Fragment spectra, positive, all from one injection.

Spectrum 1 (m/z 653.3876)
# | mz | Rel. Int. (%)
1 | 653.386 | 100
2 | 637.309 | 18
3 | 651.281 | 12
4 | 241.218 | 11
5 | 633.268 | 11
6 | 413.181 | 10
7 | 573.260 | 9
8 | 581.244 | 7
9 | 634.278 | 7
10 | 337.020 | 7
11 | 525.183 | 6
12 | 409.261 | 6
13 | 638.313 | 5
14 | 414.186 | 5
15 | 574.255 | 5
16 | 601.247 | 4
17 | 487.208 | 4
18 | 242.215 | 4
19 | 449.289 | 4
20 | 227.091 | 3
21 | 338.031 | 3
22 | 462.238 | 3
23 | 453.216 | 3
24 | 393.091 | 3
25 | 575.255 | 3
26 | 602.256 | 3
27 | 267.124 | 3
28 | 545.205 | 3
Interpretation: Ion formula C33H58NaO11+; adduct and structure open. This scan alone may not settle the call. It comes off at 10.0 min.

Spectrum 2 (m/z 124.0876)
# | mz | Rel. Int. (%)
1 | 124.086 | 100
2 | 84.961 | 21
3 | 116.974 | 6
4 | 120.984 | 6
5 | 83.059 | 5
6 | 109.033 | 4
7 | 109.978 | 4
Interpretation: Ion formula C6H10N3+; adduct and structure open. This scan alone may not settle the call. It comes off at 9.7 min.

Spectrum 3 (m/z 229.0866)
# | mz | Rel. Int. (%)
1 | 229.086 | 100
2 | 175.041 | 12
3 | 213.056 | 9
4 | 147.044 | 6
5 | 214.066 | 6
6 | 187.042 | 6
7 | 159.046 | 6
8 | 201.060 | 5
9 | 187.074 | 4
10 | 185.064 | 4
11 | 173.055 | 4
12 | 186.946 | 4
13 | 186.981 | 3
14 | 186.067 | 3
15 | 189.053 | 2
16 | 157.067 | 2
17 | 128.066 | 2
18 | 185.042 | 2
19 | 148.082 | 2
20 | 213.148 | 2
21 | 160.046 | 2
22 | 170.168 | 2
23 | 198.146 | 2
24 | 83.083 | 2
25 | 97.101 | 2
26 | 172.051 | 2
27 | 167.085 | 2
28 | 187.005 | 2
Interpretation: Ion formula C14H13O3+; adduct and structure open. It comes off at 9.5 min.

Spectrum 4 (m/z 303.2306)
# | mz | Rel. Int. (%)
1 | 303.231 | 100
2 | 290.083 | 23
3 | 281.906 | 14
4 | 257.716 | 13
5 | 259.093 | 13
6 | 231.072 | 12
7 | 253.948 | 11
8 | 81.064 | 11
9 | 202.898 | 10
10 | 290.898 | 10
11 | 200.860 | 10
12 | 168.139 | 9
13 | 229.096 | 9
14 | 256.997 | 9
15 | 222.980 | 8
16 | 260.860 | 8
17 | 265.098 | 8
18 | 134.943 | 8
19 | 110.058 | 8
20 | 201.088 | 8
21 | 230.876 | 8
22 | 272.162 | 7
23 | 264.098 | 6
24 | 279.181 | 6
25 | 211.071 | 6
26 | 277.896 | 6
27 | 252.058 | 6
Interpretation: Best ion formula, uncertain: C18H32NaO2+. Another ion of the same compound would help confirm this. Some main peaks are unassigned, so the spectrum may be mixed. It comes off at 9.6 min.

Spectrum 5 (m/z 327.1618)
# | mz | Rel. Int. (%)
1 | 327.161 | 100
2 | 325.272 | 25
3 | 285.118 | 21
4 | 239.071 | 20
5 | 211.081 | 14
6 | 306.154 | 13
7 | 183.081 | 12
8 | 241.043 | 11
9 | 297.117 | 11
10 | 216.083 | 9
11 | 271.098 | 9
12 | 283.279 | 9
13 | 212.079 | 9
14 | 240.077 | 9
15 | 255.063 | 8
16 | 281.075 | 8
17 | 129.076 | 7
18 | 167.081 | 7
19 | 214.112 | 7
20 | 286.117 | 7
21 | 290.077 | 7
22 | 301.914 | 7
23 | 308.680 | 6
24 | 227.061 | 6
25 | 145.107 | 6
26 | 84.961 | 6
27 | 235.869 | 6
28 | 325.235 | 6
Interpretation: Ion formula C20H23O4+; adduct and structure open. This scan alone may not settle the call. It comes off at 9.6 min.

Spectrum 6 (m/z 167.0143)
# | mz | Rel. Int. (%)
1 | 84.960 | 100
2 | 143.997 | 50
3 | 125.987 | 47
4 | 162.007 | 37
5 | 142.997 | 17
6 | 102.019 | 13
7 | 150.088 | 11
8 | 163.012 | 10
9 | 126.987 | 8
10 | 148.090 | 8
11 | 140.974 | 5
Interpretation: Probably not a sample metabolite as such: manganese adduct ion, MnC6H10NO+. Confidence 0.63. It comes off at 9.7 min.

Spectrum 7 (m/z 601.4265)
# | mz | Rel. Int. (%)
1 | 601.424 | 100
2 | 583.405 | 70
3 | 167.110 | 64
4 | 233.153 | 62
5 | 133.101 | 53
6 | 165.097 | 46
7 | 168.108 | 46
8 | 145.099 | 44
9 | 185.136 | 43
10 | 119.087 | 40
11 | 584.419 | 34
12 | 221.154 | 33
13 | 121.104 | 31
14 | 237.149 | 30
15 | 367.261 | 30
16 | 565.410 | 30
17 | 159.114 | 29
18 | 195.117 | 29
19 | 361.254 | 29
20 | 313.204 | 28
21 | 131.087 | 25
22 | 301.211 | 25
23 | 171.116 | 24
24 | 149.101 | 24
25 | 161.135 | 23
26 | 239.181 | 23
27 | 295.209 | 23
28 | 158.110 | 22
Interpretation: Best ion formula, uncertain: C40H57O4+. It comes off at 9.5 min.

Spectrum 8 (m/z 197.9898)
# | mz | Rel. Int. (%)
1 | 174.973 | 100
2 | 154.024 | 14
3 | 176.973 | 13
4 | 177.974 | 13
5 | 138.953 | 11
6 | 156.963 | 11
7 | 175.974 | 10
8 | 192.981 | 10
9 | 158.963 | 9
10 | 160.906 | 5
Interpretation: Reads as inorganic or metal-containing ion. Confidence 0.80. It comes off at 10.0 min.

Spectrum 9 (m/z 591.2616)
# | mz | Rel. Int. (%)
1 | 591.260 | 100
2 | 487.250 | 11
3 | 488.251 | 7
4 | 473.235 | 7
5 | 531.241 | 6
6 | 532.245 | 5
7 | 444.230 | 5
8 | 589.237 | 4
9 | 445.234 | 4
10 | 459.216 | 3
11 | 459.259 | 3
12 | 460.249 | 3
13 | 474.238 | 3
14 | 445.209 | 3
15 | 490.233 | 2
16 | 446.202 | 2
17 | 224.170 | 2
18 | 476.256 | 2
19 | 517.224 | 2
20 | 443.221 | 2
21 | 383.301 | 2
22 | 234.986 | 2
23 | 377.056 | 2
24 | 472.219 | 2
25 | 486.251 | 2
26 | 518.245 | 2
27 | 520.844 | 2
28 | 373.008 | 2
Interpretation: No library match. No formula scored well. Mass differences fit C2H4O2 to 531.241, C5H8O4 to 459.216. It comes off at 9.8 min.

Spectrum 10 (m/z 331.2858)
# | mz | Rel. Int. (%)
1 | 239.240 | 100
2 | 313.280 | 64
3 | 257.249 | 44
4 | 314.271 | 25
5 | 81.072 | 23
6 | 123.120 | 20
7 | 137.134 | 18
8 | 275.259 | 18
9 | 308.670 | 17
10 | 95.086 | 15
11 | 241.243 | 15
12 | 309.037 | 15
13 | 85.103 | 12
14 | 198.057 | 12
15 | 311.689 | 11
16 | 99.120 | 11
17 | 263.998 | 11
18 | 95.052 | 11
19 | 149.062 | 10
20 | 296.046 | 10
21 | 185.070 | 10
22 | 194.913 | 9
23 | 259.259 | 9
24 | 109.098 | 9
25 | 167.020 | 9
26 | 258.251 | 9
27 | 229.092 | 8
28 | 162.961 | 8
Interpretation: Ion formula C19H39O4+; adduct and structure open. Some main peaks are unassigned, so the spectrum may be mixed. It comes off at 9.4 min.

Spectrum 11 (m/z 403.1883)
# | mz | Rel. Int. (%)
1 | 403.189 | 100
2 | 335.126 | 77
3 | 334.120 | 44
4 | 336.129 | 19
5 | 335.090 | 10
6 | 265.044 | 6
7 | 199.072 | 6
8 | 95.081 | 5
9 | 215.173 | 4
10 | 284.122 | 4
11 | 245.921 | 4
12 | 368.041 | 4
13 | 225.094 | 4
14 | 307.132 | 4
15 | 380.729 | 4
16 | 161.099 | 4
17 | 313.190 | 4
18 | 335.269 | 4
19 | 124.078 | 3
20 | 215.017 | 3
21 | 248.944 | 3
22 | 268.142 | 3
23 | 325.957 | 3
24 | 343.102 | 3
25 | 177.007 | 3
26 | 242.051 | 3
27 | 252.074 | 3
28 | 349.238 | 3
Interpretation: Best ion formula, uncertain: C24H28NaO4+. Confidence 0.56. It comes off at 9.3 min.
Peaks: m/z 403.189 C24H28NaO4+ precursor; m/z 335.126 C19H20NaO4+ (C5H8 lost); m/z 199.072 C11H12NaO2+

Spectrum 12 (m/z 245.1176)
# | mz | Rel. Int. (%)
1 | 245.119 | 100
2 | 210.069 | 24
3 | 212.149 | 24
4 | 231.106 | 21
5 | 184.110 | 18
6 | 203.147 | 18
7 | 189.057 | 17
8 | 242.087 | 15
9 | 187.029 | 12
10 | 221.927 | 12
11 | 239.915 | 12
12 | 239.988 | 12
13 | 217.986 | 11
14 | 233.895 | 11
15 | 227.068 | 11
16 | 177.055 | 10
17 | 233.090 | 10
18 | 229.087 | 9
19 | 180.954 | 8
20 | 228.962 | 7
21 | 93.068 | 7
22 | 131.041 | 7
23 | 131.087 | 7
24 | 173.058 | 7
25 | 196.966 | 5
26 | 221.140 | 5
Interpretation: Best ion formula, uncertain: C15H17O3+. This scan alone may not settle the call. Some main peaks are unassigned, so the spectrum may be mixed. It comes off at 9.7 min.

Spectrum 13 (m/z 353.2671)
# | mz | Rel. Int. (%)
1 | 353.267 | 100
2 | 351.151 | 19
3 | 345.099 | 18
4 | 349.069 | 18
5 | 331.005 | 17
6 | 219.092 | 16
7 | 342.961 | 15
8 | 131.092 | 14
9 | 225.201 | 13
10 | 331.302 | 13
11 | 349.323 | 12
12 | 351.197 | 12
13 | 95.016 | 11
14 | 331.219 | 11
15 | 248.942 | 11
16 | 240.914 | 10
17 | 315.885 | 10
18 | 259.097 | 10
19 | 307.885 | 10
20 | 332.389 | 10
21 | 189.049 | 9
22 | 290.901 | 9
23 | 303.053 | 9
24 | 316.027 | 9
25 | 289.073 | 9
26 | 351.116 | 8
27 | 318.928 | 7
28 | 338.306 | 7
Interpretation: Ion formula C19H38NaO4+; adduct and structure open. Another ion of the same compound would help confirm this. Some main peaks are unassigned, so the spectrum may be mixed. It comes off at 9.4 min.

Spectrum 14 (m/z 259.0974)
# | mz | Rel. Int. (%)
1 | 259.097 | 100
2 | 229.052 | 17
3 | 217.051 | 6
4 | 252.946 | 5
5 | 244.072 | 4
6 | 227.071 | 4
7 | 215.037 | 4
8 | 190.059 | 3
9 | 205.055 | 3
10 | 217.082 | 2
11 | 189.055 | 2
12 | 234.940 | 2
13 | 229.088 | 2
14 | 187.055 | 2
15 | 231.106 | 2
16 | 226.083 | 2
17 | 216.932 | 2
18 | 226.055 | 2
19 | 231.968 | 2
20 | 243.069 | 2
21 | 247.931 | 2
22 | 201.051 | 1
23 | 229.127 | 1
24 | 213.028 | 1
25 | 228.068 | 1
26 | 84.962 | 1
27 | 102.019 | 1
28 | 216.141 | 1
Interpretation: Best ion formula, uncertain: C15H15O4+. It comes off at 9.7 min.

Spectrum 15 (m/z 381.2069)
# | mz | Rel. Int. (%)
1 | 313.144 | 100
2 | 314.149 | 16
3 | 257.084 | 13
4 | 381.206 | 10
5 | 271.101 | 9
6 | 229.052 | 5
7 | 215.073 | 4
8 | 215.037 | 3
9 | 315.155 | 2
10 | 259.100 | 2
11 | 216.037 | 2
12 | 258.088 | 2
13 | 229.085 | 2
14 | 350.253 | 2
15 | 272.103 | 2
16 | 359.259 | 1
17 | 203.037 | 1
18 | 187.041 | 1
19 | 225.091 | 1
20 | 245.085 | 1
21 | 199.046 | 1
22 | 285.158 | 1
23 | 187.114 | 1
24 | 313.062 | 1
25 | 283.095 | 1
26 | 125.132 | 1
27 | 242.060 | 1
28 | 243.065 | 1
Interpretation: Best ion formula, uncertain: C24H29O4+. This scan alone may not settle the call. Confidence 0.78. It comes off at 9.3 min.
Peaks: m/z 381.206 C24H29O4+ precursor; m/z 313.144 C19H21O4+ (C5H8 lost)

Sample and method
Source: Citrus sinensis
MS platform: maXis 4G
Preparation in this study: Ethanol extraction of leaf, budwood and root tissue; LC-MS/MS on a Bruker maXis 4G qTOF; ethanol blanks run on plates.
Material: Leaf
Extract: ethanol
Strain: Hamlin scion
Genotype: rootstock Swingle
Setting: orchard grove
Disease rating: 1
Data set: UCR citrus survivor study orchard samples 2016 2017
